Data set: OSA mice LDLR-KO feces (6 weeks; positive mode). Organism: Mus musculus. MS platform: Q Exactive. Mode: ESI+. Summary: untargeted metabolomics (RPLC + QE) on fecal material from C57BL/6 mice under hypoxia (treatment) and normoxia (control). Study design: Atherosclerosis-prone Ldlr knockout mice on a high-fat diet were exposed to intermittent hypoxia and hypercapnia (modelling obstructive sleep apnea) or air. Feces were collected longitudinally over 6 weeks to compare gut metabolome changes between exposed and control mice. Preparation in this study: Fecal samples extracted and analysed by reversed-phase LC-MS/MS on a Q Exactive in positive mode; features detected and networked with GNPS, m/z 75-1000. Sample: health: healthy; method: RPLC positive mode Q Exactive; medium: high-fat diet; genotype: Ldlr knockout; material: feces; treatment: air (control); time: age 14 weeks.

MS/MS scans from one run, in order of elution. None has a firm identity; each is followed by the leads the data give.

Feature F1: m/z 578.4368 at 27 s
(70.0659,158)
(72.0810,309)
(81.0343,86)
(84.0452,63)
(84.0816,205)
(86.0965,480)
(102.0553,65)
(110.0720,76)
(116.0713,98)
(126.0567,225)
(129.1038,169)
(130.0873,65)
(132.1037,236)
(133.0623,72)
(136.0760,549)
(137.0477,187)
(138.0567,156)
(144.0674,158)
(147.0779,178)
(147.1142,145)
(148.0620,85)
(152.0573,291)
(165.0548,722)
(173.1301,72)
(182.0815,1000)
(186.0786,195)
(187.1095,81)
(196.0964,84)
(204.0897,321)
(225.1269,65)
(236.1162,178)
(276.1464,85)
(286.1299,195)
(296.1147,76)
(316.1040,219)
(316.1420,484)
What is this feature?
Fragments with one fitting formula: 130.0873 C6H12NO2+, 116.0713 C5H10NO2+, 102.0553 C4H8NO2+, 86.0965 C5H12N+, 84.0816 C5H10N+, 84.0452 C4H6NO+, 81.0343 C5H5O+, 72.0810 C4H10N+, 70.0659 C4H8N+.

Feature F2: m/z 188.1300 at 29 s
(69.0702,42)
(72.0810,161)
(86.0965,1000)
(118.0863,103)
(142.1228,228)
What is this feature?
Fragments with one fitting formula: 118.0863 C5H12NO2+, 86.0965 C5H12N+, 72.0810 C4H10N+.

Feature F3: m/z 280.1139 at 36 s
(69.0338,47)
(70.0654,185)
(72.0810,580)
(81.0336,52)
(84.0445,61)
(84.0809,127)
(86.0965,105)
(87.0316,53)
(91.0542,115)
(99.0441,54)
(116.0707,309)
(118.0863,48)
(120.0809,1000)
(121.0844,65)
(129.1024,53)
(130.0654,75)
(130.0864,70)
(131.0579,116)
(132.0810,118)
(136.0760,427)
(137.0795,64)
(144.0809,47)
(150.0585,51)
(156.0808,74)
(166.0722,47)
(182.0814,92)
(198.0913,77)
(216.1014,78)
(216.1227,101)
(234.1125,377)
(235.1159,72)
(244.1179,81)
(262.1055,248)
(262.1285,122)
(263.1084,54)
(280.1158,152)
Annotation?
Formula candidates: C9H18N3O7+ (63% of fragment height); C12H19NNaO5+ (82% of fragment height). Fragments with one fitting formula: 156.0808 C11H10N+, 130.0654 C9H8N+, 120.0809 C8H10N+, 116.0707 C5H10NO2+, 91.0542 C7H7+, 86.0965 C5H12N+, 84.0809 C5H10N+, 84.0445 C4H6NO+, 72.0810 C4H10N+, 70.0654 C4H8N+.

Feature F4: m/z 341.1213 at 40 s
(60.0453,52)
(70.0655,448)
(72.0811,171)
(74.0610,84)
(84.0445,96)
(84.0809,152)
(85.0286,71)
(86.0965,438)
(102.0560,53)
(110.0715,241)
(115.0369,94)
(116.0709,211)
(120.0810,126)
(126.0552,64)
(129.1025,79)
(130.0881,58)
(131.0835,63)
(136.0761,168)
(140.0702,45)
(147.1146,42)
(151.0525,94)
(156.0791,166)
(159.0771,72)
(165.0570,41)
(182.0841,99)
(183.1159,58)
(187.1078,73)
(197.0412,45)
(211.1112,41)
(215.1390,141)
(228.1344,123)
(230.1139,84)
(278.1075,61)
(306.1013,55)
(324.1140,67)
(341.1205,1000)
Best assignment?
Fragments with one fitting formula: 136.0761 C8H10NO+, 120.0810 C8H10N+, 116.0709 C5H10NO2+, 102.0560 C4H8NO2+, 86.0965 C5H12N+, 85.0286 C4H5O2+, 84.0809 C5H10N+, 84.0445 C4H6NO+, 74.0610 C3H8NO+, 72.0811 C4H10N+, 70.0655 C4H8N+, 60.0453 C2H6NO+.

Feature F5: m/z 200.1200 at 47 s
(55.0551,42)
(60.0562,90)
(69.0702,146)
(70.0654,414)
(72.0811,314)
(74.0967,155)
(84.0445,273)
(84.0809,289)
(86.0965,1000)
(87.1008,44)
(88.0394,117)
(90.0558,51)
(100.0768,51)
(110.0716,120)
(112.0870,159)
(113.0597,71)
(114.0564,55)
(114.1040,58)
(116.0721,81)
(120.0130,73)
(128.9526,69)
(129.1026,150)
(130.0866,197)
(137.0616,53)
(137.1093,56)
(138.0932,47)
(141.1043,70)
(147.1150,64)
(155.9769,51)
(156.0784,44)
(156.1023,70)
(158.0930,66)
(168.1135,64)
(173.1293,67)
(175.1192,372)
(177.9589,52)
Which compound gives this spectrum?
Fragments with one fitting formula: 86.0965 C5H12N+, 84.0809 C5H10N+, 74.0967 C4H12N+, 72.0811 C4H10N+, 70.0654 C4H8N+, 69.0702 C5H9+.

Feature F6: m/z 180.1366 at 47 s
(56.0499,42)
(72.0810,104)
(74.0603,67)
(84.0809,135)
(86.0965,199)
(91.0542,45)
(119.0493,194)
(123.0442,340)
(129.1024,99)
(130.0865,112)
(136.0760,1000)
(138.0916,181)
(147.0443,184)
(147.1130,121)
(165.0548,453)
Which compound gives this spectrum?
Fragments with one fitting formula: 86.0965 C5H12N+, 84.0809 C5H10N+, 74.0603 C3H8NO+, 72.0810 C4H10N+.

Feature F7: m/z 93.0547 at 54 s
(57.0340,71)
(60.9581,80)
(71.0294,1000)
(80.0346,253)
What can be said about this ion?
Ion formula C3H9O3+; adduct and structure open. Some main peaks are unassigned, so the spectrum may be mixed.

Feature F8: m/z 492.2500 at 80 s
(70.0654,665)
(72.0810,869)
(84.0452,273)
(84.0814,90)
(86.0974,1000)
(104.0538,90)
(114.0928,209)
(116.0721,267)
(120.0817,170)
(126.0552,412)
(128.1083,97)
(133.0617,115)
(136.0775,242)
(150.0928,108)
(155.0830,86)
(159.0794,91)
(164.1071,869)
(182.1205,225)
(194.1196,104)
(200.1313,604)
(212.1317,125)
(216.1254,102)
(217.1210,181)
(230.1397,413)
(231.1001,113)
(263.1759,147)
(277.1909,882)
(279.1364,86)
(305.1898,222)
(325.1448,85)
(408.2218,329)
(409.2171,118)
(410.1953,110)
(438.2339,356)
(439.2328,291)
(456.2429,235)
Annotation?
Fragments with one fitting formula: 120.0817 C8H10N+, 86.0974 C5H12N+, 84.0814 C5H10N+, 84.0452 C4H6NO+, 72.0810 C4H10N+, 70.0654 C4H8N+.

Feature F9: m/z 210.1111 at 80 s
(56.9657,145)
(69.0707,192) = C5H9+ loss of C6H7NO3
(70.0655,861) = C4H8N+ loss of C7H8O3
(72.0816,172) = C4H10N+ loss of C7H6O3
(80.0503,186) = C5H6N+ loss of C6H10O3
(84.0446,353) = C4H6NO+ loss of C7H10O2
(84.0808,759) = C5H10N+ loss of C6H6O3
(85.0405,150)
(86.0965,869) = C5H12N+ loss of C6H4O3
(88.0401,138) = C3H6NO2+ loss of C8H10O
(91.0550,159) = C7H7+ loss of C4H9NO3
(93.0706,86) = C7H9+ loss of C4H7NO3
(96.0454,239) = C5H6NO+ loss of C6H10O2
(98.0610,177) = C5H8NO+ loss of C6H8O2
(110.0716,266)
(113.0359,169)
(113.1081,86)
(118.0651,257) = C8H8N+ loss of C3H8O3
(119.0507,210)
(120.0809,1000) = C8H10N+ loss of C3H6O3
(129.1024,377)
(130.0514,89)
(130.0866,354) = C6H12NO2+ loss of C5H4O
(136.0760,727) = C8H10NO+ loss of C3H6O2
(141.1023,390)
(147.1152,303)
(149.0598,290) = C9H9O2+ loss of C2H7NO
(164.0726,286)
(164.1083,156)
(165.1048,165)
(167.0701,744) = C9H11O3+ loss of C2H5N
(169.0995,234)
(175.1215,178)
(181.0884,254)
(183.1519,159)
(210.1130,525) = precursor
What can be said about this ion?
Tentative composition C11H16NO3+. This spectrum alone may not be enough to confirm it. (p = 0.67)

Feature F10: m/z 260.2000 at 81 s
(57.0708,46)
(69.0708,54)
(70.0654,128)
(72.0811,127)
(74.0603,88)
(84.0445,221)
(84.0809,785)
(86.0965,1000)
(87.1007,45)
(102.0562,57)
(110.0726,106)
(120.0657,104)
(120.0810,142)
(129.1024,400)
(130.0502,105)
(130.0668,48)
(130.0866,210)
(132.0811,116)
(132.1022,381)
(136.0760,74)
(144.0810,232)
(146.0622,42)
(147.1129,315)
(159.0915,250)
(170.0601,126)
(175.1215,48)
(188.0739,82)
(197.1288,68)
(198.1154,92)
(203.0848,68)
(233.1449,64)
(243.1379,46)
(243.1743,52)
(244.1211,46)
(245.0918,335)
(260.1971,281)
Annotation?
Fragments with one fitting formula: 144.0810 C10H10N+, 132.0811 C9H10N+, 120.0810 C8H10N+, 86.0965 C5H12N+, 84.0809 C5H10N+, 84.0445 C4H6NO+, 74.0603 C3H8NO+, 72.0811 C4H10N+, 70.0654 C4H8N+, 69.0708 C5H9+.

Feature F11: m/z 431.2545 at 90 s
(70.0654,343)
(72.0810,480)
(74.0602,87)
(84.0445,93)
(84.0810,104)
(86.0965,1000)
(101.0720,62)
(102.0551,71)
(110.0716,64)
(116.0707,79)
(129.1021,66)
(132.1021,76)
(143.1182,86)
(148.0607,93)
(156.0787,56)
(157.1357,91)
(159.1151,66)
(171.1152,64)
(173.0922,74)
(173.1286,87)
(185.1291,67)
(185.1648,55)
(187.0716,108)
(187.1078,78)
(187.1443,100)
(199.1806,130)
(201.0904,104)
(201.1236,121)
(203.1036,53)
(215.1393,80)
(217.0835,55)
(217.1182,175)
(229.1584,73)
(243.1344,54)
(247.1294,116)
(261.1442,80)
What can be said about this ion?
Formula candidates: C24H35N2O5+ (96% of fragment height). Fragments with one fitting formula: 116.0707 C5H10NO2+, 102.0551 C4H8NO2+, 101.0720 C4H9N2O+, 86.0965 C5H12N+, 84.0810 C5H10N+, 84.0445 C4H6NO+, 74.0602 C3H8NO+, 72.0810 C4H10N+, 70.0654 C4H8N+.

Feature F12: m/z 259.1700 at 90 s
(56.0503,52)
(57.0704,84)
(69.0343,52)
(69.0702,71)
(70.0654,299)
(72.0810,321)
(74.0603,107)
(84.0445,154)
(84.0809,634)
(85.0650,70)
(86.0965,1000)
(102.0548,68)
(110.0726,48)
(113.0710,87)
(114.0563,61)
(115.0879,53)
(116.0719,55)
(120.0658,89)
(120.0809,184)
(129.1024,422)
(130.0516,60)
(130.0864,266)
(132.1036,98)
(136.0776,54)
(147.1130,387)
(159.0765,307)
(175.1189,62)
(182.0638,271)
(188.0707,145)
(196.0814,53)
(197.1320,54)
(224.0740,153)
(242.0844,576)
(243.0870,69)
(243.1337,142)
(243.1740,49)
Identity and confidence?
Fragments with one fitting formula: 86.0965 C5H12N+, 84.0809 C5H10N+, 72.0810 C4H10N+, 70.0654 C4H8N+, 69.0702 C5H9+, 69.0343 C4H5O+, 57.0704 C4H9+, 56.0503 C3H6N+.

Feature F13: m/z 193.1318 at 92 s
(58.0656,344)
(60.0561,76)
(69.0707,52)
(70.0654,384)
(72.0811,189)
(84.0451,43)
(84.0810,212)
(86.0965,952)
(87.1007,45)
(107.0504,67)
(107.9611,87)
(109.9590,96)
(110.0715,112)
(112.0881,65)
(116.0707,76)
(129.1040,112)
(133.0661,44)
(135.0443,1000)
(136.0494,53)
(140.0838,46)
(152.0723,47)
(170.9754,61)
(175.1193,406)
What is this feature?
Fragments with one fitting formula: 86.0965 C5H12N+, 84.0810 C5H10N+, 72.0811 C4H10N+, 70.0654 C4H8N+, 69.0707 C5H9+, 58.0656 C3H8N+.

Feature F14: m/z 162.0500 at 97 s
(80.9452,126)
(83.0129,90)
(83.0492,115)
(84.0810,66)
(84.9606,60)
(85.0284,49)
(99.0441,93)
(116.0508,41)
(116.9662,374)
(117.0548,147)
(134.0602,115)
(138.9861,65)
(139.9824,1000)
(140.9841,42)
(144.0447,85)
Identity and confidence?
No confident match or formula.

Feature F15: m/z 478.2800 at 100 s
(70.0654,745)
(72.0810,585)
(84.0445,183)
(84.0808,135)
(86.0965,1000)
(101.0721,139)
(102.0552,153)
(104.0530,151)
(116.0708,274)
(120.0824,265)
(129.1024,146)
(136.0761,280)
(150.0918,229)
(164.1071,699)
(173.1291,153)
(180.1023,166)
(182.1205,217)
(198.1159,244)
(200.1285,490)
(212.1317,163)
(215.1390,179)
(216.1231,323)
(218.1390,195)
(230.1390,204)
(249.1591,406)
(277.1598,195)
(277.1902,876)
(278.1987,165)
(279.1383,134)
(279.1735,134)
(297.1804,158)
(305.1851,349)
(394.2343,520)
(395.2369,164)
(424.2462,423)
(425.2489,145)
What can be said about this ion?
Fragments with one fitting formula: 150.0918 C9H12NO+, 136.0761 C8H10NO+, 116.0708 C5H10NO2+, 102.0552 C4H8NO2+, 86.0965 C5H12N+, 84.0808 C5H10N+, 84.0445 C4H6NO+, 72.0810 C4H10N+, 70.0654 C4H8N+.

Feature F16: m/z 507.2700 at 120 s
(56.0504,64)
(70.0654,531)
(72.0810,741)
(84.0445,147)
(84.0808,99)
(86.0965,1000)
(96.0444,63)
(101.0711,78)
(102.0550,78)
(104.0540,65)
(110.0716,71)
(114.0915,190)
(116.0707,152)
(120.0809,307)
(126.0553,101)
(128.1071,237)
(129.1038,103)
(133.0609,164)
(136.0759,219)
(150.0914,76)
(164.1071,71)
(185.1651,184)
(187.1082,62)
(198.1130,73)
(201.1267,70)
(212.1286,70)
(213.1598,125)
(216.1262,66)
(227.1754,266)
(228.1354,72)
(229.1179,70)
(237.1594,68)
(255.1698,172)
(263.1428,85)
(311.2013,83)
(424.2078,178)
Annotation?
Formula candidates: C26H39N2O8+ (97% of fragment height). Fragments with one fitting formula: 126.0553 C6H8NO2+, 120.0809 C8H10N+, 116.0707 C5H10NO2+, 102.0550 C4H8NO2+, 101.0711 C4H9N2O+, 86.0965 C5H12N+, 84.0808 C5H10N+, 84.0445 C4H6NO+, 72.0810 C4H10N+, 70.0654 C4H8N+, 56.0504 C3H6N+.
